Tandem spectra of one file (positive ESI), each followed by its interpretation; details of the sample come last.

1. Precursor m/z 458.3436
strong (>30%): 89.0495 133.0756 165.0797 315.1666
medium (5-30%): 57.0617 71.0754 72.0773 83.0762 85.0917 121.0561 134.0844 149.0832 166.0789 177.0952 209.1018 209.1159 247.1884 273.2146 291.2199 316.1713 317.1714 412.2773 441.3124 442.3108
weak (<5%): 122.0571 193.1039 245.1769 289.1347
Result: Ion formula probably C25H48NO6+. This ion alone may not settle the call. Some main peaks are unassigned, so the spectrum may be mixed. Retention time: 2.6 min.

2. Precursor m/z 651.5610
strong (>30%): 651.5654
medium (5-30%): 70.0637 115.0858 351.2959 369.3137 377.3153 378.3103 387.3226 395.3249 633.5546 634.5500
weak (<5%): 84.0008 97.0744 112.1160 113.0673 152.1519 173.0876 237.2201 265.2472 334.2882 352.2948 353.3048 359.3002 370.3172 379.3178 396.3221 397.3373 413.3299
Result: C39H75N2O5+; most likely C39H74N2O5 as [M+H]+. No structure assigned. Confidence 0.80. Retention time: 2.8 min.
Chance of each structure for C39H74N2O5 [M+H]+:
- 0.17 CCCCCCCCC=CCCCCCCCC(=O)OC(CCCCCCCC)CCCCCCC(=O)NC(CCCN)C(=O)O
- 0.15 CCCCCCCCC=CCCCCCCCC(=O)OC(CCCCCCCCCCCCC)CC(=O)NC(CCCN)C(=O)O (in silico)
- 0.68 none of these
Annotated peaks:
- 70.0637: C4H8N+
- 97.0744: C5H9N2+
- 115.0858: C5H11N2O+
- 237.2201: C16H29O+
- 351.2959: C21H39N2O2+
- 353.3048: C22H41O3+
- 369.3137: C21H41N2O3+
- 377.3153: C23H41N2O2+
- 387.3226: C21H43N2O4+
- 395.3249: C23H43N2O3+
- 397.3373: C23H45N2O3+
- 633.5546: C39H73N2O4+ loss of H2O
- 651.5654: precursor

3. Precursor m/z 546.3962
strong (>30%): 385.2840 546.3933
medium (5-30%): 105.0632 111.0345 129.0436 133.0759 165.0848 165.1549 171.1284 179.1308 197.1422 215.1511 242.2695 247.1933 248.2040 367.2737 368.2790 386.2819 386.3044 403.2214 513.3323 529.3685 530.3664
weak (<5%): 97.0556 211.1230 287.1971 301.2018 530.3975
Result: Composition C29H56NO8+; not identified further. A better scan would help confirm this. Confidence 0.94. Retention time: 2.5 min.
Annotated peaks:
- 287.1971: C19H27O2+
- 301.2018: C16H29O5+
- 529.3685: C29H53O8+ loss of NH3
- 530.3664: C28H52NO8+ loss of CH4
- 546.3933: precursor

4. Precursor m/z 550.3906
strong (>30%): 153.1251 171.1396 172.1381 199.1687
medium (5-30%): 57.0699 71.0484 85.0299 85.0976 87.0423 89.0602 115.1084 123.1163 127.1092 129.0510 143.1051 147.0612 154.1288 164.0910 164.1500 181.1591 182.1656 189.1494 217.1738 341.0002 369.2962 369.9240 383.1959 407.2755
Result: Composition C28H56NO9+; not identified further. A better scan would help confirm this. Retention time: 2.6 min.

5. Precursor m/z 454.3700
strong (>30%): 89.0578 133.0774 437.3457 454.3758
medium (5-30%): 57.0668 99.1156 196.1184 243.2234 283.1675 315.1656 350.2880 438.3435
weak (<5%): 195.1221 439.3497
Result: Composition C23H52NO7+; not identified further. A better scan would help confirm this. Confidence 0.97. Retention time: 2.5 min.
Annotated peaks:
- 89.0578: C4H9O2+
- 99.1156: C7H15+
- 196.1184: C7H18NO5+
- 350.2880: C18H40NO5+
- 437.3457: C23H49O7+ loss of NH3
- 438.3435: C22H48NO7+ loss of CH4
- 454.3758: precursor

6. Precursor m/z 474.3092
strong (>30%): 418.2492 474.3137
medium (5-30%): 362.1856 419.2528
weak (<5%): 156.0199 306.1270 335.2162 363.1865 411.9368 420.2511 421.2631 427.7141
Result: Ion formula probably C28H45NO3P+. Confidence 0.53. Retention time: 2.9 min.
Chance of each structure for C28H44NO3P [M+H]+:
- 0.13 CC(C)(C)c1ccc(OP(N)(=O)Oc2ccc(C(C)(C)C)cc2C(C)(C)C)c(C(C)(C)C)c1 (in silico)
- 0.87 none of these
Annotated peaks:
- 306.1270: C16H21NO3P+
- 362.1856: C20H29NO3P+
- 418.2492: C24H37NO3P+ loss of C4H8
- 474.3137: precursor

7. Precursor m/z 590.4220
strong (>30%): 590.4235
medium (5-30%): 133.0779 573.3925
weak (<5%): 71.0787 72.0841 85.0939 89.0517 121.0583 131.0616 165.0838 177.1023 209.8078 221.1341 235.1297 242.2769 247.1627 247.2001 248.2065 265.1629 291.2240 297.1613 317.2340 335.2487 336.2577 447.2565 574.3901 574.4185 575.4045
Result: Composition C31H60NO9+; not identified further. A better scan would help confirm this. Retention time: 2.5 min.

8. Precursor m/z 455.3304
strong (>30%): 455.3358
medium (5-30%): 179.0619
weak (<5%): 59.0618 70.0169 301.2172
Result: Ion formula probably C24H48NaO6+. A better scan would help confirm this. Retention time: 2.9 min.

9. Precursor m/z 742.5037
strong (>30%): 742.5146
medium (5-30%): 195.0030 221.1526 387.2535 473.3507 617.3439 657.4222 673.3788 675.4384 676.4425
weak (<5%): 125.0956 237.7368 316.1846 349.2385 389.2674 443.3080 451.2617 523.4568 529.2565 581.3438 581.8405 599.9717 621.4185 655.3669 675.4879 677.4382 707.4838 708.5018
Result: Composition C40H72NO11+; not identified further. A better scan would help confirm this. Confidence 0.96. Retention time: 2.8 min.
Annotated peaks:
- 125.0956: C8H13O+
- 221.1526: C14H21O2+
- 387.2535: C24H35O4+
- 389.2674: C24H37O4+
- 621.4185: C32H61O11+
- 657.4222: C35H61O11+ loss of C5H11N
- 675.4384: C39H63O9+ loss of CH9NO2
- 676.4425: C38H62NO9+ loss of C2H10O2
- 742.5146: precursor

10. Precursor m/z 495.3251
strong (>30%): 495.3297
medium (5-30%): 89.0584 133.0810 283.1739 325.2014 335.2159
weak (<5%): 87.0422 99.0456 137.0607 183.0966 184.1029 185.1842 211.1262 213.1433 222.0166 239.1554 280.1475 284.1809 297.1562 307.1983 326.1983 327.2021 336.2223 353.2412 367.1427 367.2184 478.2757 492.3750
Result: By mass alone: 89.0584 C4H9O2+, 87.0422 C4H7O2+. No confident formula. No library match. Retention time: 2.8 min.

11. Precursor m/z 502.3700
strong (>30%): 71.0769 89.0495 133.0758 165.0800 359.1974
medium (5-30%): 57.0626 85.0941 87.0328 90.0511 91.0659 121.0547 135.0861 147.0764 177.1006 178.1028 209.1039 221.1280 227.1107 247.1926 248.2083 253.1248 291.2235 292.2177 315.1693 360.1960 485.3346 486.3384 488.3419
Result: Ion formula probably C27H52NO7+. A better scan would help confirm this. Some main peaks are unassigned, so the spectrum may be mixed. Retention time: 2.5 min.

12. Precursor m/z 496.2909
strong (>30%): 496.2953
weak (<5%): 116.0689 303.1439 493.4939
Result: Ion formula probably C28H44NNaO3P+. This ion alone may not settle the call. Retention time: 2.9 min.

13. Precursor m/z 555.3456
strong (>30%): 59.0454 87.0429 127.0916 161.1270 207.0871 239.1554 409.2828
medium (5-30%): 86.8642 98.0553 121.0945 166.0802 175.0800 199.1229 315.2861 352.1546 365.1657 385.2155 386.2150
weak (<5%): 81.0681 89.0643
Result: Composition C28H52NaO9+; not identified further. A better scan would help confirm this. Some main peaks are unassigned, so the spectrum may be mixed. Retention time: 2.6 min.

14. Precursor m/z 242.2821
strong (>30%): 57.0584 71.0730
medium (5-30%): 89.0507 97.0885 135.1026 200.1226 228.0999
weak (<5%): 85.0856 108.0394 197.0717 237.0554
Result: Composition C16H36N+; not identified further. A better scan would help confirm this. Retention time: 2.6 min.

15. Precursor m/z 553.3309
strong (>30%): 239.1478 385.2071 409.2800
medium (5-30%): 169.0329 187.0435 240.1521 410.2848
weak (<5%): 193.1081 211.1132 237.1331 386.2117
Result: C28H50NaO9+; most likely C28H50O9 as [M+Na]+. No structure assigned. Class: Fatty Acyls. A better scan would help confirm this. Confidence 0.92. Retention time: 2.6 min.
Chance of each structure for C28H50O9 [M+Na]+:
- 0.30 CCCCCCC=CCC(CC(=O)OC(CCCCCCC)CC(=O)O)OC1OC(C)C(O)C(O)C1O
- 0.05 CCCCC=CCC(CC(=O)OC(CCCCCCCCC)CC(=O)O)OC1OC(C)C(O)C(O)C1O
- 0.65 none of these
Annotated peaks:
- 169.0329: C4H9O7+
- 187.0435: C4H11O8+
- 239.1478: C10H23O6+
- 409.2800: C20H41O8+

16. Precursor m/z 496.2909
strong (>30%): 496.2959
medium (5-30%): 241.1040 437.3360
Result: Ion formula probably C28H44NNaO3P+. This ion alone may not settle the call. Retention time: 3.0 min.

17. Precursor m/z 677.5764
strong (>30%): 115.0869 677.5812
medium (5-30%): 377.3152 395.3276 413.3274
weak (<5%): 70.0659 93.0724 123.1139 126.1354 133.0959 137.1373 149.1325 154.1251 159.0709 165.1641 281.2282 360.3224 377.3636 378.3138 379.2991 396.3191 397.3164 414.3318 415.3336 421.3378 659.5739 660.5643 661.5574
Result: [M+H]+ of C41H76N2O5; a weak lead is CCCCCCCCC=CCCCCCCCC(=O)OC(C=CCCCCCCCC)CCCCCCC(=O)NC(CCCN)C(=O)O or something close to it. Confidence 0.52. Retention time: 2.8 min.
Chance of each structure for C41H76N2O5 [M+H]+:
- 0.33 CCCCCCCCC=CCCCCCCCC(=O)OC(C=CCCCCCCCC)CCCCCCC(=O)NC(CCCN)C(=O)O
- 0.67 none of these
Annotated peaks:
- 70.0659: C4H8N+
- 115.0869: C5H11N2O+
- 133.0959: C5H13N2O2+
- 149.1325: C11H17+
- 377.3152: C23H41N2O2+
- 395.3276: C23H43N2O3+
- 413.3274: C24H45O5+
- 659.5739: C41H75N2O4+ loss of H2O
- 677.5812: precursor

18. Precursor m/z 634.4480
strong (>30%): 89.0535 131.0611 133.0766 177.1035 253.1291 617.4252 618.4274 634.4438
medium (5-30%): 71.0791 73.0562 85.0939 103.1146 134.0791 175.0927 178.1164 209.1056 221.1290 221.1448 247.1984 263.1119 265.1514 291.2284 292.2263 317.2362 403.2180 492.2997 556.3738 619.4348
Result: Composition C33H64NO10+; not identified further. A better scan would help confirm this. Some main peaks are unassigned, so the spectrum may be mixed. Retention time: 2.5 min.

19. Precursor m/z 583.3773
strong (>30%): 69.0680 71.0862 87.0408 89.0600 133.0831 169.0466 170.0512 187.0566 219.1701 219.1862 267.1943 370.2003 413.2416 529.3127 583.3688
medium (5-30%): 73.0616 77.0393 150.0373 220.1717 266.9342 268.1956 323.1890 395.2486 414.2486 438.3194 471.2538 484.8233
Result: C30H56NaO9+; most likely C30H56O9 as [M+Na]+. No structure assigned. A better scan would help confirm this. Confidence 0.92. Retention time: 2.8 min.
Chance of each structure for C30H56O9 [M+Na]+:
- 0.12 CCCCCCCCCCCC(CC(=O)OC(CCCCCCC)CC(=O)O)OC1OC(C)C(O)C(O)C1O
- 0.12 CCCCCCCCCC(CC(=O)O)OC(=O)CC(CCCCCCCCC)OC1OC(C)C(O)C(O)C1O
- 0.03 CCCCCCCCCCCC(CC(=O)O)OC(=O)CC(CCCCCCC)OC1OC(C)C(O)C(O)C1O (in silico)
- 0.73 none of these
Annotated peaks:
- 69.0680: C5H9+
- 71.0862: C5H11+
- 77.0393: C6H5+
- 89.0600: C4H9O2+
- 169.0466: C6H10NaO4+
- 187.0566: C6H12NaO5+
- 219.1701: C13H24NaO+
- 471.2538: C22H40NaO9+

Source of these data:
Species: Antarctic bacteria
Instrument: Agilent QTOF
Study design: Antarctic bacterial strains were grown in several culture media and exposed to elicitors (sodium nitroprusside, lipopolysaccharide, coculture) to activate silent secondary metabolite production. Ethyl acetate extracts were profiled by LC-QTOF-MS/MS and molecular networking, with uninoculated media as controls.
Medium: CGA
Treatment: sodium nitroprusside (SNP)
Dataset: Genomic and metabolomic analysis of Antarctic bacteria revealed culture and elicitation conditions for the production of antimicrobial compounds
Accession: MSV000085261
